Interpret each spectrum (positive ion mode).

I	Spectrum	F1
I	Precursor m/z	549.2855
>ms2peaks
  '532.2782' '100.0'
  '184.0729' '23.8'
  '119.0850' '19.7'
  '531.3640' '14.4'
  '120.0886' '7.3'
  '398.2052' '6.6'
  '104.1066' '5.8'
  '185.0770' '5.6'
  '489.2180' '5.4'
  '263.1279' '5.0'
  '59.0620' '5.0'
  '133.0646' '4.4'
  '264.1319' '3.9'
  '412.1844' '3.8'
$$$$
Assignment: By mass alone: 119.0850 C9H11+, 104.1066 C5H14NO+. RT = 122 s

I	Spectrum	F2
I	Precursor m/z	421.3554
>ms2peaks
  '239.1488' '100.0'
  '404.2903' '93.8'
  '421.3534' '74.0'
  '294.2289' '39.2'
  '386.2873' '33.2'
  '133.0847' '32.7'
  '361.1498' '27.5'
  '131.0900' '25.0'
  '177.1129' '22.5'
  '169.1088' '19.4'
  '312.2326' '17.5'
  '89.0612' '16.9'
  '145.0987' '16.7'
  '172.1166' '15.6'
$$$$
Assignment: Ion formula probably C23H49O6+. This scan alone may not settle the call. RT = 129 s

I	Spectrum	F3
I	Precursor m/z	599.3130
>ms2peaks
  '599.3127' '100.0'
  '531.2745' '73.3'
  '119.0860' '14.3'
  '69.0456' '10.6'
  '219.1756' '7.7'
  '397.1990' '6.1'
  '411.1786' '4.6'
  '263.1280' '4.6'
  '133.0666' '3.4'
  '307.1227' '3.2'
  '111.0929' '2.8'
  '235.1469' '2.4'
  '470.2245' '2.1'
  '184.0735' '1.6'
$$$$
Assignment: By mass alone: 119.0860 C9H11+, 69.0456 C3H5N2+. RT = 130 s

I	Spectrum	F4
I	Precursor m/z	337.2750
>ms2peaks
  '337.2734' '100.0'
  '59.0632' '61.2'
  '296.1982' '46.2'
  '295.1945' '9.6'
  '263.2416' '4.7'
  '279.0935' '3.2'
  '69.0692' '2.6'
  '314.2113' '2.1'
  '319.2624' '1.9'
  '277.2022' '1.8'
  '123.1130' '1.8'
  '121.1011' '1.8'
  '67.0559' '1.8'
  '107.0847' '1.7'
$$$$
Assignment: Ion formula probably C21H37O3+. RT = 134 s

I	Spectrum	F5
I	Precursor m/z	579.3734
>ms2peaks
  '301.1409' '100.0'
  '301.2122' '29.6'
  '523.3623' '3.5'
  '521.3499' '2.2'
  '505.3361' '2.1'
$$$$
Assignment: Unassigned. RT = 137 s

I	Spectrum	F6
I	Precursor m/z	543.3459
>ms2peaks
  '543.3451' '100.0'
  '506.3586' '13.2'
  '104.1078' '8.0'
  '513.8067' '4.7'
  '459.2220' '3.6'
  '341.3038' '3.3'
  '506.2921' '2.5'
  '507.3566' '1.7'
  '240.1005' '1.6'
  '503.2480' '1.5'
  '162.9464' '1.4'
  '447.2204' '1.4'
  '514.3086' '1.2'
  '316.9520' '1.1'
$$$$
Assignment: By mass alone: 104.1078 C5H14NO+. Commonly read as 104.1078 (choline), though other structures fit. RT = 141 s

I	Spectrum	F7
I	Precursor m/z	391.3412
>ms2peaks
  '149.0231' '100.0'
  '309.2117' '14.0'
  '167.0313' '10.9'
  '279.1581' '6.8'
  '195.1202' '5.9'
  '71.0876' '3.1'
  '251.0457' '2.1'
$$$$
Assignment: Ion formula probably C22H47O5+. This ion alone may not settle the call. RT = 156 s

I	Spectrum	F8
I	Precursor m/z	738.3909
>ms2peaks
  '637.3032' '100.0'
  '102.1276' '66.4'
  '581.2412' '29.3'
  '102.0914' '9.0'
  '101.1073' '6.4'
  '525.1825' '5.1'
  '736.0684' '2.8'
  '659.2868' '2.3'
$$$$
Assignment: By mass alone: 102.1276 C6H16N+, 101.1073 C5H13N2+. RT = 158 s

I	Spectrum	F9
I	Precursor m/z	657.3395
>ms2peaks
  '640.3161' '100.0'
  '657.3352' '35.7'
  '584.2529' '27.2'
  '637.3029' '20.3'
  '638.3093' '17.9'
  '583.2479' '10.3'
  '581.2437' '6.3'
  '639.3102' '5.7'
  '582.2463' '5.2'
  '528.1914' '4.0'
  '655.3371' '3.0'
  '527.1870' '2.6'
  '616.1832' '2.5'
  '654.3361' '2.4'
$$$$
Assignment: Candidate ion formulas, none certain: C32H53N2O10S+, score 0.11; C39H44F3N4O2+, score 0.11. RT = 160 s

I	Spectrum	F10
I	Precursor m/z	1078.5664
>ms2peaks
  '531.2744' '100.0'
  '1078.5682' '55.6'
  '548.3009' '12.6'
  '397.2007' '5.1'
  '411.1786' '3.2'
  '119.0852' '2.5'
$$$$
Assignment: Ion formula probably C66H80NO12+. This ion alone may not settle the call. Some main peaks are unassigned, so the spectrum may be mixed. RT = 160 s

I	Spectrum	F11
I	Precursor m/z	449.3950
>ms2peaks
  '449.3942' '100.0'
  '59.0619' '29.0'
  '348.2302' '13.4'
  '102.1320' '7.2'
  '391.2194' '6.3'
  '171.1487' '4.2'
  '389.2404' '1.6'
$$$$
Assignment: Ion formula probably C24H53N2O5+. This ion alone may not settle the call. RT = 162 s

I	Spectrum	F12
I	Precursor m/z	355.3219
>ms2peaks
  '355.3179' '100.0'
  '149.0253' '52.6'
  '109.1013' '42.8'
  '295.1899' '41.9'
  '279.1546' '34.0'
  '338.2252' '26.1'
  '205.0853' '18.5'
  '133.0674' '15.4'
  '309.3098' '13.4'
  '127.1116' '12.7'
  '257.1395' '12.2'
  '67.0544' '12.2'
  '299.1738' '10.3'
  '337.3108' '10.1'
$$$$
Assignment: Ion formula probably C22H43O3+. RT = 167 s

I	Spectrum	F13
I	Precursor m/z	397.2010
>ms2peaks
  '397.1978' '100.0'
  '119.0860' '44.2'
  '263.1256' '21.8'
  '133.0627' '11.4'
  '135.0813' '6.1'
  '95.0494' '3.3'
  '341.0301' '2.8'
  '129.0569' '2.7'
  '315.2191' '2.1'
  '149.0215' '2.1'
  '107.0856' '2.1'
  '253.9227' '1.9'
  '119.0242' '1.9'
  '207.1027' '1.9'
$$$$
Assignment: By mass alone: 135.0813 C9H11O+, 119.0860 C9H11+. RT = 170 s

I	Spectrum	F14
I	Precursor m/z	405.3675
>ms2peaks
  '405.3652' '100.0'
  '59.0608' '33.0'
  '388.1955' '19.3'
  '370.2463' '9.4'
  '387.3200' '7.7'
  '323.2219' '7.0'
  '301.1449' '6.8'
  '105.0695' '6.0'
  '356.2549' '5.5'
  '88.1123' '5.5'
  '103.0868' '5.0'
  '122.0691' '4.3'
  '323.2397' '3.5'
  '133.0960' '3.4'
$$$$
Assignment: By mass alone: 133.0960 C5H13N2O2+, 105.0695 C8H9+, 103.0868 C4H11N2O+, 88.1123 C5H14N+, 59.0608 C2H7N2+. RT = 170 s

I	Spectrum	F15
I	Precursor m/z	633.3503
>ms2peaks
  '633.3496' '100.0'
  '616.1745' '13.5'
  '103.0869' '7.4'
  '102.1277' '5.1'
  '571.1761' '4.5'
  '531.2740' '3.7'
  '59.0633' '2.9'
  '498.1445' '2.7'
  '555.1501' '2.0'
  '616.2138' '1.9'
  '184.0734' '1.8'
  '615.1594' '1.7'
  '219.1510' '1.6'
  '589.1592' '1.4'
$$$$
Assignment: By mass alone: 103.0869 C4H11N2O+, 102.1277 C6H16N+. RT = 171 s

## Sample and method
Species: Mus musculus
Sample metadata: strain: C57BL/6; material: plasma; time: 16 weeks of age; treatment: high-fat diet
Study: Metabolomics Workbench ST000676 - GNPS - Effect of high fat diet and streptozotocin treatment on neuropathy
